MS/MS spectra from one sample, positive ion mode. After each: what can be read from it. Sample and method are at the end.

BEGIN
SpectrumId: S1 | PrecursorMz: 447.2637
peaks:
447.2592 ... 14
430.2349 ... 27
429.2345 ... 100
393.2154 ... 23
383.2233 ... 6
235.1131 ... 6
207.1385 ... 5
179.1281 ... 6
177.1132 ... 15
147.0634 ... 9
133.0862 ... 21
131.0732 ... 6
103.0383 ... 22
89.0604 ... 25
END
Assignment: Low-mass fragments fit 103.0383 C4H7O3+, 89.0604 C4H9O2+. Often a marker: 89.0604 (polyethylene glycol unit); isomers are possible. Retention 160 s.

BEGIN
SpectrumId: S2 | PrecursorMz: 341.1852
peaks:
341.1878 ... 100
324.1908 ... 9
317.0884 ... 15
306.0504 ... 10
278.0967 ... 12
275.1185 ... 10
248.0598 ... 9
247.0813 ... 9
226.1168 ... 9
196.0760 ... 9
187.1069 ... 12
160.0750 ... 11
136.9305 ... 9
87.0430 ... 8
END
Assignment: Best ion formula, uncertain: C20H25N2O3+. This scan alone may not settle the call. Retention 137 s.

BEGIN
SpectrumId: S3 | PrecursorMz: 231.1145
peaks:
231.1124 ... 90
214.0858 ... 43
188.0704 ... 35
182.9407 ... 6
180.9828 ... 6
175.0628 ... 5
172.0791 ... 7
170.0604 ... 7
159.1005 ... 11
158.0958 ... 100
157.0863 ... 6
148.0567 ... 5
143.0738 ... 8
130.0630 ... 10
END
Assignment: [M+H]+ of C13H14N2O2; best candidate, uncertain: Tetrahydroharman-3-carboxylic acid, CC1NC(C(=O)O)Cc2c1[nH]c1ccccc21. This scan alone may not settle the call. Retention 135 s.
Ranked candidates for C13H14N2O2 [M+H]+: 68% Tetrahydroharman-3-carboxylic acid, CC1NC(C(=O)O)Cc2c1[nH]c1ccccc21; 32% not listed
Assigned peaks: 231.1124 = precursor; 214.0858 = C13H12NO2+ (loss of NH3); 188.0704 = C11H10NO2+ (loss of C2H5N); 170.0604 = C11H8NO+ (loss of C2H7NO); 158.0958 = C11H12N+ (loss of C2H3NO2)

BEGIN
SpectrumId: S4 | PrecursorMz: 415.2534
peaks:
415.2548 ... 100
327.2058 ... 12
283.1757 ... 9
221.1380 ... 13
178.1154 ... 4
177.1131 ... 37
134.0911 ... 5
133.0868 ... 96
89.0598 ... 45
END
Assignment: [M+H]+ of C18H38O10, probably Nonaethylene glycol, OCCOCCOCCOCCOCCOCCOCCOCCOCCO. This scan alone may not settle the call. Retention 159 s.
Ranked candidates for C18H38O10 [M+H]+: 84% Nonaethylene glycol, OCCOCCOCCOCCOCCOCCOCCOCCOCCO; 16% not listed
Assigned peaks: 415.2548 = precursor; 283.1757 = C12H27O7+ (piece *OCCOCCOCCOCCOCCOCCO); 221.1380 = C10H21O5+ (piece *CCOCCOCCOCCOCCO); 177.1131 = C8H17O4+ (piece *CCOCCOCCOCCO); 133.0868 = C6H13O3+ (piece *CCOCCOCCO); 89.0598 = C4H9O2+ (piece *CCOCCO)

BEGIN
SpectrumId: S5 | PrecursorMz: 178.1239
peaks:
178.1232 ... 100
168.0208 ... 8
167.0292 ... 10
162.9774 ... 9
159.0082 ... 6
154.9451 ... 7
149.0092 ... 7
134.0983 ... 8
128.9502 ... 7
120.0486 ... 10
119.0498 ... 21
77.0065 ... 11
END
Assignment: The ion is C11H16NO+. This scan alone may not settle the call. Retention 156 s.

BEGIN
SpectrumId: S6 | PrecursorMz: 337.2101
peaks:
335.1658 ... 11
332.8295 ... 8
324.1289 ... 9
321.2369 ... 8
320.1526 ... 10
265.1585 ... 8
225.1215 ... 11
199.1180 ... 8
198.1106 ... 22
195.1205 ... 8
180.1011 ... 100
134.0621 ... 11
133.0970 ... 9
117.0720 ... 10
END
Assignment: The ion is C16H30N2NaO4+. This scan alone may not settle the call. Retention 139 s.

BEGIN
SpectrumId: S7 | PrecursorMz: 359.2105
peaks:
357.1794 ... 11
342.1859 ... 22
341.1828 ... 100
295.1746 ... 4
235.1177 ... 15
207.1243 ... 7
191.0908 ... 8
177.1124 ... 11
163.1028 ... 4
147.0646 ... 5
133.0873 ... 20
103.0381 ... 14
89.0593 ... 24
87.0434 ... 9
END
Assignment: Probably not a sample metabolite as such: magnesium adduct ion, MgC17H35O4S+. Retention 143 s.

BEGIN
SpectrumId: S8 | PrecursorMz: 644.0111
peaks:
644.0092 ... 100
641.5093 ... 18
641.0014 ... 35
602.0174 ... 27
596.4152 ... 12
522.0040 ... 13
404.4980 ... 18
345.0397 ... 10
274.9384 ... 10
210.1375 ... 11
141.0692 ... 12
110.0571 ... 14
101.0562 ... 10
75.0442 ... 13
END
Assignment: Low-mass fragments fit 75.0442 C3H7O2+. Retention 148 s.

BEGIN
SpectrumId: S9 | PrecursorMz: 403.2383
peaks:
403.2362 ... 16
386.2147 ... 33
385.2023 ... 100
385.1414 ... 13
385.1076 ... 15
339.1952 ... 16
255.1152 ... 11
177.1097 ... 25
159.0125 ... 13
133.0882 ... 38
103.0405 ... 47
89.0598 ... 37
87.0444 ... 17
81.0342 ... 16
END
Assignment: Probably not a sample metabolite as such: magnesium adduct ion, MgC14H36N4O6Na+. This scan alone may not settle the call. Retention 153 s.

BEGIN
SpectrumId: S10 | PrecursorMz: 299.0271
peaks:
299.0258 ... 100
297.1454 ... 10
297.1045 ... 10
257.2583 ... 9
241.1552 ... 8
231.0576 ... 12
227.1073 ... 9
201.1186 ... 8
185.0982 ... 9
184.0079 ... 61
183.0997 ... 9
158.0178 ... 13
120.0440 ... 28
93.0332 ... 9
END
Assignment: Ion C10H11N4O3S2+, likely [M+H]+ of C10H10N4O3S2; structure open. Retention 163 s.

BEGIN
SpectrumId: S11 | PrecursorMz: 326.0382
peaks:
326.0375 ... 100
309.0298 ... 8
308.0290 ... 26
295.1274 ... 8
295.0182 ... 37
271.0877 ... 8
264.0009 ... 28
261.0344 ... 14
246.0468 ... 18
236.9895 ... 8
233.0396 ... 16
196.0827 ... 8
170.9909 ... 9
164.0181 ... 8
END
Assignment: [M+H]+ of C11H11N5O3S2, probably Urothion, CSc1c(C(O)CO)sc2nc3nc(N)[nH]c(=O)c3nc12. Retention 126 s.

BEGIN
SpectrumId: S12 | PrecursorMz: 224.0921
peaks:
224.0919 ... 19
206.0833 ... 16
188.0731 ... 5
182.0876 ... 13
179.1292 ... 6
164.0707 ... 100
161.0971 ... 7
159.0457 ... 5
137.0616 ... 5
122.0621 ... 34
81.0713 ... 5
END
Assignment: Ion C11H14NO4+, likely [M+H]+ of C11H13NO4; structure open. This scan alone may not settle the call. Retention 146 s.
Ranked candidates for C11H13NO4 [M+H]+: 24% 3-(3-acetamido-4-hydroxyphenyl)propanoic acid, CC(=O)Nc1cc(CCC(=O)O)ccc1O; 76% not listed
Assigned peaks: 224.0919 = precursor; 164.0707 = C9H10NO2+ (loss of C2H4O2)

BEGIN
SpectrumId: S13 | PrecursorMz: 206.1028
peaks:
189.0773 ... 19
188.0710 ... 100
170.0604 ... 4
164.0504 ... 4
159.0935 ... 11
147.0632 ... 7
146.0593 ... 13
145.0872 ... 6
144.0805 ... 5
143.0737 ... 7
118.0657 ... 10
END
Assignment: Best ion formula, uncertain: C8H16NO5+. This ion alone may not settle the call. Some main peaks are unassigned, so the spectrum may be mixed. Retention 92 s.

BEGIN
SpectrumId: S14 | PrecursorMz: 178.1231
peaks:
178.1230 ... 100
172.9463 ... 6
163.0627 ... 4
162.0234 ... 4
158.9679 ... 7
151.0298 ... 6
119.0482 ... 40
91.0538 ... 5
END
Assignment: The ion is C11H16NO+. Retention 107 s.

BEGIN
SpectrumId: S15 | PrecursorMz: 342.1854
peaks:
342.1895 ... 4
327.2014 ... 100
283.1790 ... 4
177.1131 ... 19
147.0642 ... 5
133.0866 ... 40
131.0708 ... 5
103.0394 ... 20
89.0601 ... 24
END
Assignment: Probably not a sample metabolite as such: magnesium adduct ion, MgC18H28N3S+. Retention 143 s.

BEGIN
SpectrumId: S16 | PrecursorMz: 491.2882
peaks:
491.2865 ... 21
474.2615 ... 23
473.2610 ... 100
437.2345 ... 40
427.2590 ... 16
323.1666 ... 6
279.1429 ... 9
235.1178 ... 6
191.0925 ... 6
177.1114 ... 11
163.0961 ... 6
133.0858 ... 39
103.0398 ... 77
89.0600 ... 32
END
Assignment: Low-mass fragments fit 103.0398 C4H7O3+, 89.0600 C4H9O2+. Often a marker: 89.0600 (polyethylene glycol unit); isomers are possible. Retention 166 s.

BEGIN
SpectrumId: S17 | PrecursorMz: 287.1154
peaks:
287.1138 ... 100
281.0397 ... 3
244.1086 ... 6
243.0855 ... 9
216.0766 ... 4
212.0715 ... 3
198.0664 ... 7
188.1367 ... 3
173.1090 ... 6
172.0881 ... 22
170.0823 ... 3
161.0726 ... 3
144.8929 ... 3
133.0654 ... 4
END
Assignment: [M+H]+ of C14H14N4O3; best candidate, uncertain: 10-(2-hydroxyethyl)-7,8-dimethylbenzo[g]pteridine-2,4-dione, Cc1cc2nc3c(=O)[nH]c(=O)nc-3n(CCO)c2cc1C. Retention 160 s.
Ranked candidates for C14H14N4O3 [M+H]+: 52% 10-(2-hydroxyethyl)-7,8-dimethylbenzo[g]pteridine-2,4-dione, Cc1cc2nc3c(=O)[nH]c(=O)nc-3n(CCO)c2cc1C; 3% O=CCCc1ccc2c(N3CCC(=O)NC3=O)cnn2c1; 3% 10-(methoxymethyl)-7,8-dimethylbenzo[g]pteridine-2,4-dione, COCn1c2nc(=O)[nH]c(=O)c-2nc2cc(C)c(C)cc21; 42% not listed
Assigned peaks: 287.1138 = precursor; 244.1086 = C13H14N3O2+ (loss of HNCO); 216.0766 = C11H10N3O2+ (loss of C3H5NO); 212.0715 = C13H10NO2+ (loss of CH5N3O); 198.0664 = C11H8N3O+ (loss of C3H7NO2); 172.0881 = C10H10N3+; 170.0823 = C8H12NO3+; 133.0654 = C9H9O+

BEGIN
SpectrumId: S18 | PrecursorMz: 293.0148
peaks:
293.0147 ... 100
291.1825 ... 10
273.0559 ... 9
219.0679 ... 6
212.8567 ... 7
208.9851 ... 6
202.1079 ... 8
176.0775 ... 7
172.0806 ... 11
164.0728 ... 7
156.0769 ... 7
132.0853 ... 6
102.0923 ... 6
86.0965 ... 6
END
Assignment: The ion is C9H10N4NaO2S2+. This ion alone may not settle the call. Retention 151 s.

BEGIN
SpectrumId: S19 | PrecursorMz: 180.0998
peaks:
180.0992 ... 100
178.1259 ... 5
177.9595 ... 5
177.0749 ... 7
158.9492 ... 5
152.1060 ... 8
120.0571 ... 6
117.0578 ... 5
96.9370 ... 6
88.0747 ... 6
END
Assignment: Best ion formula, uncertain: C8H15NNaO2+. This scan alone may not settle the call. Retention 139 s.

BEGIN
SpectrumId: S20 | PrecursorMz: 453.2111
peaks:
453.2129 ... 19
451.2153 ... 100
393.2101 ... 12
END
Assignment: The ion is C18H38KO10+. This ion alone may not settle the call. Some main peaks are unassigned, so the spectrum may be mixed. Retention 159 s.

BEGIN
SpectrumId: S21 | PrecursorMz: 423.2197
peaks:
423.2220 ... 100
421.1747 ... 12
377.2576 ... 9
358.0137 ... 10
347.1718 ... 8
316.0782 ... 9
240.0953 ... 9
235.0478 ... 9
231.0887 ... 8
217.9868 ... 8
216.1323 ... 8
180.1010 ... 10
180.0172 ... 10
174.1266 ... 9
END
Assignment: Best ion formula, uncertain: C26H32ClN2O+. This scan alone may not settle the call. Retention 146 s.

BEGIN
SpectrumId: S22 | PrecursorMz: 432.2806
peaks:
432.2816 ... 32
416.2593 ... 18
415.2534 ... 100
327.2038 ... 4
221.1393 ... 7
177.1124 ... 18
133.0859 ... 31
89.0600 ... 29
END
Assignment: [M+NH4]+ of C18H38O10, probably Nonaethylene glycol, OCCOCCOCCOCCOCCOCCOCCOCCOCCO. Retention 157 s.
Ranked candidates for C18H38O10 [M+NH4]+: 87% Nonaethylene glycol, OCCOCCOCCOCCOCCOCCOCCOCCOCCO; 13% not listed
Assigned peaks: 432.2816 = precursor; 415.2534 = C18H39O10+ (loss of NH3); 221.1393 = C10H21O5+ (piece *CCOCCOCCOCCOCCO); 177.1124 = C8H17O4+ (piece *CCOCCOCCOCCO); 133.0859 = C6H13O3+ (piece *CCOCCOCCO); 89.0600 = C4H9O2+ (piece *CCOCCO)

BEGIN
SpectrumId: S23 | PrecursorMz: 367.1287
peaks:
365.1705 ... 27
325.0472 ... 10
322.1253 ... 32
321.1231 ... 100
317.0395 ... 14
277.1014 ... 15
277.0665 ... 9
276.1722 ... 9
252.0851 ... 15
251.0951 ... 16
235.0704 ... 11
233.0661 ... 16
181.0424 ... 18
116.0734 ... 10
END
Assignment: Best ion formula, uncertain: C20H19N2O5+. This scan alone may not settle the call. Retention 131 s.

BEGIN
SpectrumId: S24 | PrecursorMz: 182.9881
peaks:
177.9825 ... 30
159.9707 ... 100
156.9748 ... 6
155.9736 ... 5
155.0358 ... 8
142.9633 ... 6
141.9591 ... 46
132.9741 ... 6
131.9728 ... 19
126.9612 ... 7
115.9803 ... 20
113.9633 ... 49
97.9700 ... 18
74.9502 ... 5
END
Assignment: Reads as inorganic or metal-containing ion. Retention 72 s.

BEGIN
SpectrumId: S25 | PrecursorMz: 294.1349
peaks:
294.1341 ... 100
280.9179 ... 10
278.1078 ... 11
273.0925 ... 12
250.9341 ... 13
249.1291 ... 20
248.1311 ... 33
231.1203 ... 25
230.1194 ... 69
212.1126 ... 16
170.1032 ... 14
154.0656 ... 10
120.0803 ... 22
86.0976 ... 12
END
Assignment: The ion is C15H20NO5+. Retention 122 s.

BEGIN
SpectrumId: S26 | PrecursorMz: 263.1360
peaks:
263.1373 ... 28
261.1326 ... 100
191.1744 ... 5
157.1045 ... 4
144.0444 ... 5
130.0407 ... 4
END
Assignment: Best ion formula, uncertain: C12H20N2NaO3+. This ion alone may not settle the call. Retention 114 s.

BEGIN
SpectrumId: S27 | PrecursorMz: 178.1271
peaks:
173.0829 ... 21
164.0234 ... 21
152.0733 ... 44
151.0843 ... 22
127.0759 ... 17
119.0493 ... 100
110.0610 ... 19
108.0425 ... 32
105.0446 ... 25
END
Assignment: Unknown. Retention 119 s.

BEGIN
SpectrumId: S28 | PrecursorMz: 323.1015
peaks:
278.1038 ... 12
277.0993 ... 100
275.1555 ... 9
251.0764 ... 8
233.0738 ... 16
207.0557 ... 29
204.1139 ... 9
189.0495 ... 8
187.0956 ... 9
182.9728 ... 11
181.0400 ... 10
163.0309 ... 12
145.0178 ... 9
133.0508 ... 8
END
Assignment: Reads as metal adduct ion. Retention 112 s.

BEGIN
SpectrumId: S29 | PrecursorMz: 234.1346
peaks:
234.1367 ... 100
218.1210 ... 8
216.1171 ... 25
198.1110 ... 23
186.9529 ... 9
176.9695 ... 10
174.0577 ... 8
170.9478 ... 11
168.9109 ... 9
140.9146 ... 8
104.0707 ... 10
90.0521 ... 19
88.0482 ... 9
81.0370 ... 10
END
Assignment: Low-mass fragments fit 104.0707 C4H10NO2+. Retention 115 s.

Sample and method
Source: Homo sapiens
Mass spectrometer: maXis
Study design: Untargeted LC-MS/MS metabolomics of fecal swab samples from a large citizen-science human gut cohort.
Clinical group: unhealthy (not otherwise specified)
Material: feces
Extract: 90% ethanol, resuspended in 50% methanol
Title: AmericanGut3K dataset
